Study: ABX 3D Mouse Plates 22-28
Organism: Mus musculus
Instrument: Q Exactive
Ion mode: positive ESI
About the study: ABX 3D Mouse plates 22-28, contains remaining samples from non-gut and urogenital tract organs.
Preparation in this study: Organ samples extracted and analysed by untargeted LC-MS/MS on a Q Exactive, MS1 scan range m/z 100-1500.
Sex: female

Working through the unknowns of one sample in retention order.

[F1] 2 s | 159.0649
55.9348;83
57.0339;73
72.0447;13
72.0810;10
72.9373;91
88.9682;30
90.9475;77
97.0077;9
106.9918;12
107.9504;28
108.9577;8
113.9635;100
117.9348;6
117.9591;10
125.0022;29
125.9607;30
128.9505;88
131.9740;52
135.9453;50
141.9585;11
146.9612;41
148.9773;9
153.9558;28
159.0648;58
Best ion formula, uncertain: C7H11O4+. A better scan would help confirm this. Some main peaks are unassigned, so the spectrum may be mixed.

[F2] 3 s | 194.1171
58.0655;18 <C3H8N+>
107.0489;3 <C7H7O+>
135.0438;60 <C8H7O2+>
136.0472;3
194.1172;100 <C11H16NO2+ (precursor)>
[M]+ of C11H16NO2; best candidate, uncertain: (4-carboxyphenyl)methyl-trimethylazanium, C[N+](C)(C)Cc1ccc(C(=O)O)cc1.
Possible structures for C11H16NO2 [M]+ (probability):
(4-carboxyphenyl)methyl-trimethylazanium, C[N+](C)(C)Cc1ccc(C(=O)O)cc1 (0.58)
(3-carboxyphenyl)methyl-trimethylazanium, C[N+](C)(C)Cc1cccc(C(=O)O)c1 (0.06)
other (0.36)

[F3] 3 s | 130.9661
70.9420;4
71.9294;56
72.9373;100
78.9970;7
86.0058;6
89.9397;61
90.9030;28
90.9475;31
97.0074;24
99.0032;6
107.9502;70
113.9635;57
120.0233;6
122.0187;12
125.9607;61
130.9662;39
Reads as iron adduct ion (FeC2H5NO2+).

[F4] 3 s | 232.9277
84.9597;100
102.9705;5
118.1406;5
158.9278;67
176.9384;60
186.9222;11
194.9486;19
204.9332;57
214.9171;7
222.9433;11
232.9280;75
Likely inorganic or metal-containing ion.

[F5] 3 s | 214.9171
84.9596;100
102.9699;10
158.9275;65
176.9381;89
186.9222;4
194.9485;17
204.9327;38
Likely inorganic or metal-containing ion.

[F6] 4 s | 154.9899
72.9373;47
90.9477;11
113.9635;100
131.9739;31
Likely inorganic or metal-containing ion.

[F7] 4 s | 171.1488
72.0446;49 <C3H6NO+>
83.0856;7 <C6H11+>
89.0709;76 <C3H9N2O+>
89.9396;12
107.9501;11
125.9609;7
130.9661;25
141.9702;4
147.9687;4
148.9769;74
171.1489;100 <C9H19N2O+ (precursor)>
[M+H]+ of C9H18N2O; best candidate, uncertain: 3-Cyclohexyl-1,1-dimethylurea, CN(C)C(=O)NC1CCCCC1.
Possible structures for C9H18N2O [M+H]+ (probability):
3-Cyclohexyl-1,1-dimethylurea, CN(C)C(=O)NC1CCCCC1 (0.60)
other (0.40)

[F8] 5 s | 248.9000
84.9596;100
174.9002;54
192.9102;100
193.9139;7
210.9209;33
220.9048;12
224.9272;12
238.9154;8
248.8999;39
Likely inorganic or metal-containing ion.

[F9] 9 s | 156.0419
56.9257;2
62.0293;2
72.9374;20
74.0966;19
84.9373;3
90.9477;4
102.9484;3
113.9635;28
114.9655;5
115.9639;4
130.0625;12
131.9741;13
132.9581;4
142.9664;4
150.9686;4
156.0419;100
Likely inorganic or metal-containing ion. A better scan would help confirm this.

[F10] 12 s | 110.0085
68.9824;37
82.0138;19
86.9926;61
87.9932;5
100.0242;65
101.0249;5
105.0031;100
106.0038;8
Reads as magnesium adduct ion (MgC3H4NO2+).

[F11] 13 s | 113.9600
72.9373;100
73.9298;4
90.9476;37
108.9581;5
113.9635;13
Likely inorganic or metal-containing ion.

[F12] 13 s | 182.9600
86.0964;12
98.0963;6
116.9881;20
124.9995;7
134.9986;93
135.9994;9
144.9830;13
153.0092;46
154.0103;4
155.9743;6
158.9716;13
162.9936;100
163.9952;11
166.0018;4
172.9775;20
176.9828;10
Reads as calcium adduct ion (CaC6H2NO2Na+).

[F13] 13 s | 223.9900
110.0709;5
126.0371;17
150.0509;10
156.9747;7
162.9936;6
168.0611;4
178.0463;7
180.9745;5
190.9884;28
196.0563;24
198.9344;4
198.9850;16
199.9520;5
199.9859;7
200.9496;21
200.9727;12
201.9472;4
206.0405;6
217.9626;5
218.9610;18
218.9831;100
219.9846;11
Likely inorganic or metal-containing ion. A better scan would help confirm this.

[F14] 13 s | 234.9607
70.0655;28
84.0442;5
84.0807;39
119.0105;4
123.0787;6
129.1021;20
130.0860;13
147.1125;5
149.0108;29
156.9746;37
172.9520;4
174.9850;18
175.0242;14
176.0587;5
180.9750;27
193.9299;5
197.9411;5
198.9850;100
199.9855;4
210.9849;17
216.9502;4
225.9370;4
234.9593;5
Likely inorganic or metal-containing ion. A better scan would help confirm this.

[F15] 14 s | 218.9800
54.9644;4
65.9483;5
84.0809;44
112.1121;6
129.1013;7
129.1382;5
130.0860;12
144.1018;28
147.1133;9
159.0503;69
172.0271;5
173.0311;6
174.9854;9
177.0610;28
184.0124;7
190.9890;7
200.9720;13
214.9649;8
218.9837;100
Likely inorganic or metal-containing ion. A better scan would help confirm this.

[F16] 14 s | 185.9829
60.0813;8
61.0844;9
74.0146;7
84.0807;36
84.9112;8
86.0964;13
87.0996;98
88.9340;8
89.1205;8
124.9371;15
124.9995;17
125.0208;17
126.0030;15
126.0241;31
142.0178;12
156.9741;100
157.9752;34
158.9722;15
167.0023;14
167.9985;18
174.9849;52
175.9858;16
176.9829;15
Likely inorganic or metal-containing ion. A better scan would help confirm this.
